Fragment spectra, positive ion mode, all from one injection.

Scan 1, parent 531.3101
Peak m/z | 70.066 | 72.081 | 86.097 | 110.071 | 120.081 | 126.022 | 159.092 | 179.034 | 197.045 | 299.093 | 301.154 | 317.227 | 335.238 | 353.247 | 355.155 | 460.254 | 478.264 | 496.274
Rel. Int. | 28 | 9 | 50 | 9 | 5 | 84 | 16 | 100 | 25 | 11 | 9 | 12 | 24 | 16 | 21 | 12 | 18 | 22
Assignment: Likely formula C26H43NO7S ([M+NH4]+, ion C26H47N2O7S+). Likely class: Steroids and steroid derivatives. Retention time: 3.7 min.
Candidates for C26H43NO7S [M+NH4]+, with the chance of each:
- 0.11 CC(CCC(=O)NCCS(=O)(=O)O)C1CCC2C3C(=O)C(O)C4CC(O)CCC4(C)C3CCC12C (in silico)
- 0.04 7-oxo-taurodeoxycholate, CC(CCC(=O)NCCS(=O)(=O)O)C1CCC2C3C(=O)CC4CC(O)CCC4(C)C3CC(O)C12C
- 0.85 not listed
Peak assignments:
- 496.274 = C26H42NO6S+ (loss of H2O + NH3)
- 478.264 = C26H40NO5S+ (loss of 2 H2O + NH3)
- 355.155 = C13H27N2O7S+
- 317.227 = C24H29+
- 197.045 = C9H9O5+
- 179.034 = C9H7O4+
- 159.092 = C10H11N2+
- 126.022 = C2H8NO3S+
- 120.081 = C8H10N+
- 86.097 = C5H12N+
- 72.081 = C4H10N+
- 70.066 = C4H8N+

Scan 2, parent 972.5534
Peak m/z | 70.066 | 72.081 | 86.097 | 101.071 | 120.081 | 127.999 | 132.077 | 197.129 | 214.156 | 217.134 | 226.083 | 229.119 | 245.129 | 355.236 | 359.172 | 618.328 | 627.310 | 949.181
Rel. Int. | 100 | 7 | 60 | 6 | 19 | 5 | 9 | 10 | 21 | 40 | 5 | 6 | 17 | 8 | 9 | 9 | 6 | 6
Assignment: Likely formula C46H73N11O12 ([M+H]+, ion C46H74N11O12+). Likely class: Polypeptides. Retention time: 3.8 min.
Peak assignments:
- 627.310 = C26H43N8O10+
- 245.129 = C14H17N2O2+
- 217.134 = C13H17N2O+
- 214.156 = C10H20N3O2+
- 197.129 = C10H17N2O2+
- 132.077 = C4H10N3O2+
- 127.999 = C4H2NO4+
- 120.081 = C8H10N+
- 101.071 = C4H9N2O+
- 86.097 = C5H12N+
- 72.081 = C4H10N+
- 70.066 = C4H8N+

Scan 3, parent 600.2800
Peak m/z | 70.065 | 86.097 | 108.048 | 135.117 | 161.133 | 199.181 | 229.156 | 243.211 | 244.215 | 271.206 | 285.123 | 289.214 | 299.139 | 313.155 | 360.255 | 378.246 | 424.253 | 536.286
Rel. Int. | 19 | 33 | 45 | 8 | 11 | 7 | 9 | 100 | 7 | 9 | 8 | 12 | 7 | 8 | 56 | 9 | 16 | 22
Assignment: Low-mass fragments fit 161.133 C12H17+, 135.117 C10H15+, 86.097 C5H12N+, 70.065 C4H8N+. Often a marker: 86.097 (leucine or isoleucine immonium), 70.065 (proline immonium); isomers are possible. No formula scored well. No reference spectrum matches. Retention time: 3.9 min.

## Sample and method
Source: Mus musculus
MS platform: Q Exactive
Preparation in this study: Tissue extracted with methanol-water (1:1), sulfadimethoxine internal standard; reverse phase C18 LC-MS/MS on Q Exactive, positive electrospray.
Sample: extract: methanol-water (1:1); method: reverse phase C18, positive ESI, Q Exactive; material: jejunum
Project: ABX 3D Mouse Plates 1-16
